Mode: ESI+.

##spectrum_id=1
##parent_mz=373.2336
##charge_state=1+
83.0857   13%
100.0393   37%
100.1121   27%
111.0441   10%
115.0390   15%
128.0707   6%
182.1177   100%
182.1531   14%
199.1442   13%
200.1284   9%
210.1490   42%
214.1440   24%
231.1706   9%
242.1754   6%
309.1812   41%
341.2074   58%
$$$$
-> Tentatively COC(=O)CCCC(=O)NCCCCCCNC(=O)CCCC(=O)OC or a related isomer (C18H32N2O6, [M+H]+). Likely class: Fatty Acyls. Observed at 339 s.
Peaks: 341.2074: C17H29N2O5+ | 309.1812: C16H25N2O4+ | 242.1754: C13H24NO3+ | 231.1706: C11H23N2O3+ | 214.1440: C11H20NO3+ | 210.1490: C12H20NO2+ | 200.1284: C10H18NO3+ | 199.1442: C10H19N2O2+ | 182.1177: C10H16NO2+ | 128.0707: C6H10NO2+ | 115.0390: C5H7O3+ | 111.0441: C6H7O2+ | 100.1121: C6H14N+ | 100.0393: C4H6NO2+ | 83.0857: C6H11+

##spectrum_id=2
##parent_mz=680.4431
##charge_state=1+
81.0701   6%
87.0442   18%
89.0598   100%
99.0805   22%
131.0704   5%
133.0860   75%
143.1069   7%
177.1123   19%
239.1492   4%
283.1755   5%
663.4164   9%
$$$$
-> Tentatively OCCOCCOCCOCCOCCOCCOCCCCOCCOCCOCCOCCOCCOCCOCCO or a related isomer (C30H62O15, [M+NH4]+). Likely class: Organooxygen compounds. Observed at 340 s.
Structure candidates for C30H62O15 [M+NH4]+, most likely first: CCOCCOCCOCCOCCOCCOCCOCCOCCOCCOCCOCCOCCOCCOCCO: 30% | OCCOCCOCCOCCOCCOCCOCCCCOCCOCCOCCOCCOCCOCCOCCO: 17% | not listed: 53%
Peaks: 663.4164: C30H63O15+ | 283.1755: C12H27O7+ | 239.1492: C10H23O6+ | 177.1123: C8H17O4+ | 143.1069: C8H15O2+ | 131.0704: C6H11O3+ | 99.0805: C6H11O+ | 89.0598: C4H9O2+ | 87.0442: C4H7O2+ | 81.0701: C6H9+

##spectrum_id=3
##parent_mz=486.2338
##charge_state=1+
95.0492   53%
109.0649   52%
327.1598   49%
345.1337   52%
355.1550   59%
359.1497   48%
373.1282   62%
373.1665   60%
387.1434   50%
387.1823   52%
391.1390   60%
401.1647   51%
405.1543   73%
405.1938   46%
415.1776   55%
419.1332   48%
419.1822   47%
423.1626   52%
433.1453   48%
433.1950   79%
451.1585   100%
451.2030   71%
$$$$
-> Composition C23H36NO10+; not identified further. Observed at 345 s.
Peaks: 433.1950: C19H31NO10+• | 405.1543: C21H25O8+ | 391.1390: C20H23O8+ | 387.1434: C21H23O7+ | 373.1282: C20H21O7+ | 359.1497: C20H23O6+ | 355.1550: C21H23O5+ | 327.1598: C20H23O4+ | 109.0649: C7H9O+ | 95.0492: C6H7O+

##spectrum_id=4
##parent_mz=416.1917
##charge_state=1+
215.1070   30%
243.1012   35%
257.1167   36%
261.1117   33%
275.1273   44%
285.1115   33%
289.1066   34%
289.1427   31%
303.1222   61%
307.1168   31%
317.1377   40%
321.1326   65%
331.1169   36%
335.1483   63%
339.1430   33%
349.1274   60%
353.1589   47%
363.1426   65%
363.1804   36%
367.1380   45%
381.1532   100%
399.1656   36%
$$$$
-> Ion C19H30NO9+, likely [M+NH4]+ of C19H26O9; structure open. Observed at 345 s.
Peaks: 399.1656: C19H27O9+ | 367.1380: C18H23O8+ | 353.1589: C18H25O7+ | 349.1274: C18H21O7+ | 335.1483: C18H23O6+ | 331.1169: C18H19O6+ | 321.1326: C17H21O6+ | 317.1377: C18H21O5+ | 303.1222: C17H19O5+ | 289.1066: C16H17O5+ | 285.1115: C17H17O4+ | 275.1273: C16H19O4+ | 257.1167: C16H17O3+ | 215.1070: C14H15O2+

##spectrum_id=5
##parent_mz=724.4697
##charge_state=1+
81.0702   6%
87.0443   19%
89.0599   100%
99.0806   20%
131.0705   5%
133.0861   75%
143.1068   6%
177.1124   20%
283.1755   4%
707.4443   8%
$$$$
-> Ion C32H70NO16+, likely [M+NH4]+ of C32H66O16; structure open. Likely class: Organooxygen compounds. Observed at 346 s.
Peaks: 707.4443: C32H67O16+ | 283.1755: C12H27O7+ | 177.1124: C8H17O4+ | 143.1068: C8H15O2+ | 131.0705: C6H11O3+ | 99.0806: C6H11O+ | 89.0599: C4H9O2+ | 87.0443: C4H7O2+ | 81.0702: C6H9+

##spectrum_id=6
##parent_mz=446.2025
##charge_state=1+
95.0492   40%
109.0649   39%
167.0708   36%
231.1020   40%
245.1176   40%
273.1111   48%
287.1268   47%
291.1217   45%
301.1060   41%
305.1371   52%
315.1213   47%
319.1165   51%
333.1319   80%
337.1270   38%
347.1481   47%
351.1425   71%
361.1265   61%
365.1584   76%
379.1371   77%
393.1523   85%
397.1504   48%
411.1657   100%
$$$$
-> Ion C20H32NO10+, likely [M+NH4]+ of C20H28O10; structure open. Observed at 346 s.

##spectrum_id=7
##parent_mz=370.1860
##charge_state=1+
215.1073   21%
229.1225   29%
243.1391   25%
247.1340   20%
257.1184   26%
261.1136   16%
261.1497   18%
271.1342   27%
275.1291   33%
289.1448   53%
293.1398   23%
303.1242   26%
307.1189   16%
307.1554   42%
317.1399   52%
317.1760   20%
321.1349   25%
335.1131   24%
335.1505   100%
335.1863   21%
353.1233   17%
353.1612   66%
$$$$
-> Ion C18H28NO7+, likely [M+NH4]+ of C18H24O7; structure open. Observed at 350 s.
Peaks: 307.1554: C17H23O5+ | 307.1189: C16H19O6+ | 275.1291: C16H19O4+ | 271.1342: C17H19O3+ | 261.1497: C16H21O3+ | 257.1184: C16H17O3+ | 247.1340: C15H19O3+ | 243.1391: C16H19O2+ | 229.1225: C15H17O2+

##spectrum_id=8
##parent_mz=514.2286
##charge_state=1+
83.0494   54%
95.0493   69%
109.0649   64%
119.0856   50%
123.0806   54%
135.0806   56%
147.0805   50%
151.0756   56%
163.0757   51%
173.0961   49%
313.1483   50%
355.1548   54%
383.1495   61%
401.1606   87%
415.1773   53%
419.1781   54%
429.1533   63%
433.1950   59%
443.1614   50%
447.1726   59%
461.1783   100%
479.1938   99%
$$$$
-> Composition C24H36NO11+; not identified further. Observed at 351 s.
Peaks: 447.1726: C19H29NO11+• | 433.1950: C19H31NO10+• | 419.1781: C18H29NO10+• | 401.1606: C22H25O7+ | 383.1495: C22H23O6+ | 355.1548: C21H23O5+ | 173.0961: C12H13O+ | 163.0757: C10H11O2+ | 151.0756: C9H11O2+ | 147.0805: C10H11O+ | 135.0806: C9H11O+ | 123.0806: C8H11O+ | 119.0856: C9H11+ | 109.0649: C7H9O+ | 95.0493: C6H7O+ | 83.0494: C5H7O+

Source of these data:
Source given for the study: environmental samples
Acquired on: Q Exactive
Study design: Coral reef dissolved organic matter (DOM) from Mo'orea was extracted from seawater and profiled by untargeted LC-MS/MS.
Setting: coral reef, Mo'orea
Method: Q Exactive LC-MS/MS, PPL extract
Material: seawater DOM (PPL extract)
Project: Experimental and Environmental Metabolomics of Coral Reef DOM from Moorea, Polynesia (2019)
